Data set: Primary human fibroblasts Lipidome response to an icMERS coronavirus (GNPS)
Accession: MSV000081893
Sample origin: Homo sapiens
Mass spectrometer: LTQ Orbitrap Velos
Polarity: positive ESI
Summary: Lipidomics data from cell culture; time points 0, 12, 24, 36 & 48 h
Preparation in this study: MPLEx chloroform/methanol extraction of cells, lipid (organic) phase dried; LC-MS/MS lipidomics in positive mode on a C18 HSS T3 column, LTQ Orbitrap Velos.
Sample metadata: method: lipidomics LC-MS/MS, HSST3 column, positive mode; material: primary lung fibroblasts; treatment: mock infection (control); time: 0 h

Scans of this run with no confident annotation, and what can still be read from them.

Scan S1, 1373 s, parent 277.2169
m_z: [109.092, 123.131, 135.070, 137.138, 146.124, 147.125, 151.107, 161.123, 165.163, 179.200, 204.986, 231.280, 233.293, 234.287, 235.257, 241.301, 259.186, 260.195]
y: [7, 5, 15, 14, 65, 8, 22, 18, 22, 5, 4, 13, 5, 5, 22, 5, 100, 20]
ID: Composition C18H29O2+; not identified further. This scan alone may not settle the call. Much of the strong signal is not assigned to this ion.

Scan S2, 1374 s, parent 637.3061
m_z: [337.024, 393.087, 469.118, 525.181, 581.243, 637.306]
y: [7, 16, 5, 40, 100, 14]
assignment: [null, "C15H23O8P2+", "C21H27O8P2+", "C25H35O8P2+", "C29H43O8P2+ (loss of C4H8)", "C33H51O8P2+ precursor"]
ID: Tentative composition C33H51O8P2+. Another ion of the same compound would help confirm this. (p = 0.65)

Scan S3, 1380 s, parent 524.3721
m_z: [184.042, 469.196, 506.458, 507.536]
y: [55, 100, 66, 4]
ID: Composition C26H55NO7P+; not identified further. Much of the strong signal is not assigned to this ion.

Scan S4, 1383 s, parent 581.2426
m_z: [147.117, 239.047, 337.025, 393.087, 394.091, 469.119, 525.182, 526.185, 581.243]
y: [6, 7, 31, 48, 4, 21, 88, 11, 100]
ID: Mass differences fit C4H8 to 525.182. Fragments with one fitting formula: 147.117 C11H15+. Formula: undetermined. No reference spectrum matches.

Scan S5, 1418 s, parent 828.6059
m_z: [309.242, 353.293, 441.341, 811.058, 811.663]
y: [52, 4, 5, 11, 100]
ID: Composition C42H86NO14+; not identified further. This scan alone may not settle the call. Much of the strong signal is not assigned to this ion.

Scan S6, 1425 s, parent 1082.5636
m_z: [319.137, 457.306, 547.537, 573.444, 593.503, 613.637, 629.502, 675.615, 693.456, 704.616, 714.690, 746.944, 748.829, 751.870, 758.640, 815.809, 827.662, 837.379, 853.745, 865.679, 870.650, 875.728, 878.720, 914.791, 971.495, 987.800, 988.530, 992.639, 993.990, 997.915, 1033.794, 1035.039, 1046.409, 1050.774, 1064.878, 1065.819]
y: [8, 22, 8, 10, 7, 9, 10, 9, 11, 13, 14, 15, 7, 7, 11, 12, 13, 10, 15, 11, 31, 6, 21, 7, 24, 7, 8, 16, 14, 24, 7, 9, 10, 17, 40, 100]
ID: Tentative composition C51H86NO23+. What was isolated is the M+2 isotope of that ion.

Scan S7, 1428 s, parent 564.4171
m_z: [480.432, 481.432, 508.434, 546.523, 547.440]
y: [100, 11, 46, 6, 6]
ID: Candidate ion formulas, none certain: C33H59NO4P+ 0.09. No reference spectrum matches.

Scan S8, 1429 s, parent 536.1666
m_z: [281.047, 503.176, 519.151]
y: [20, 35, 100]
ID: Likely siloxane background ion. This scan alone may not settle the call. (p = 0.93)

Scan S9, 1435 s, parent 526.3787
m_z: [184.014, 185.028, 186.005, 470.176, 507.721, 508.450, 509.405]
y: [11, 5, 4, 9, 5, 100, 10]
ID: Composition C26H55NO7P+; not identified further. What was isolated is the M+2 isotope of that ion.

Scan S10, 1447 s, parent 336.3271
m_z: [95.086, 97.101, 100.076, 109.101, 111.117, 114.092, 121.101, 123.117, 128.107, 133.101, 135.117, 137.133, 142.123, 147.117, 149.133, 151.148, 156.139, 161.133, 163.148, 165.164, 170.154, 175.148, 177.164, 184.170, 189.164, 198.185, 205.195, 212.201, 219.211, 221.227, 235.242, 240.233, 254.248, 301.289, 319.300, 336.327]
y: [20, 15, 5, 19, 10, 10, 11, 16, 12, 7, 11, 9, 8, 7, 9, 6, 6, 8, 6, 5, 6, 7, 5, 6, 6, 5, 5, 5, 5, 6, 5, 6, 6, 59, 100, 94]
assignment: ["C7H11+", "C7H13+", "C5H10NO+", "C8H13+", "C8H15+", "C6H12NO+", "C9H13+", "C9H15+", "C7H14NO+", "C10H13+", "C10H15+", "C10H17+", "C8H16NO+", "C11H15+", "C11H17+", "C11H19+", "C9H18NO+", "C12H17+", "C12H19+", "C12H21+", "C10H20NO+", "C13H19+", "C13H21+", "C11H22NO+", null, "C12H24NO+", "C15H25+", "C13H26NO+", "C16H27+", "C16H29+", "C17H31+", "C15H30NO+ (loss of C7H12)", "C16H32NO+ (loss of C6H10)", "C22H37+ (loss of H2O + NH3)", "C22H39O+ (loss of NH3)", "C22H42NO+ precursor"]
ID: Composition C22H42NO+; not identified further. (p = 0.99)

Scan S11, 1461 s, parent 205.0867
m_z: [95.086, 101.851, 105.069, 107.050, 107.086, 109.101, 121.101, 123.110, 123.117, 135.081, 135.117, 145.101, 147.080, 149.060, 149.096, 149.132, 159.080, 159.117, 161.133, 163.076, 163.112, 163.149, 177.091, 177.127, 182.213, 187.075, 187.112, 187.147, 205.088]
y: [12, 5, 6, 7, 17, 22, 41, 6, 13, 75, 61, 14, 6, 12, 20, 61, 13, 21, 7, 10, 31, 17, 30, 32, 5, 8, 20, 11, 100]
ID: Composition C12H13O3+; not identified further.

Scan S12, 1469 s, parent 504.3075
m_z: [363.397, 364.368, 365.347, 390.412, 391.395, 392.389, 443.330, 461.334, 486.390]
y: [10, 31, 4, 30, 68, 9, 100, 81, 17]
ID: Composition C23H48NNaO7P+; not identified further. This scan alone may not settle the call.

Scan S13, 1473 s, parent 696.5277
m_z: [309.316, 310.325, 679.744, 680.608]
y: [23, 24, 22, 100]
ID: Composition C36H74NO11+; not identified further. This scan alone may not settle the call. Much of the strong signal is not assigned to this ion.

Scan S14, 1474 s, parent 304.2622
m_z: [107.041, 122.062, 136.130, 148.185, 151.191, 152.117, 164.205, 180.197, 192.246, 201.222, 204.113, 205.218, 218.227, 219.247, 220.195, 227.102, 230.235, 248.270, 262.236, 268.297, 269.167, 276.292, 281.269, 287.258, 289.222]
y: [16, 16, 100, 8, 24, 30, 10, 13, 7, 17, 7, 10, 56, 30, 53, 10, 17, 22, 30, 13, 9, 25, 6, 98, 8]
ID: Tentative composition C18H35NNaO+. Another ion of the same compound would help confirm this.

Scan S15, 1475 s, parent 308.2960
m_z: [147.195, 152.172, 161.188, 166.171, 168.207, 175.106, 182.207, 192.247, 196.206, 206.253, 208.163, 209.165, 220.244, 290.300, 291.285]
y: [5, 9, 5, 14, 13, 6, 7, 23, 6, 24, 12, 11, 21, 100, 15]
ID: Composition C20H38NO+; not identified further. This scan alone may not settle the call.

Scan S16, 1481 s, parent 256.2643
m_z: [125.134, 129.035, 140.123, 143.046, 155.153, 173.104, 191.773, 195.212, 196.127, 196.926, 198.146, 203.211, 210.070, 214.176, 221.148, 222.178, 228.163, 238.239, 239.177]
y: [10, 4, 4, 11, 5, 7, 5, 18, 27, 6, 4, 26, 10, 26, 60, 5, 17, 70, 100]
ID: Tentative composition C16H34NO+.
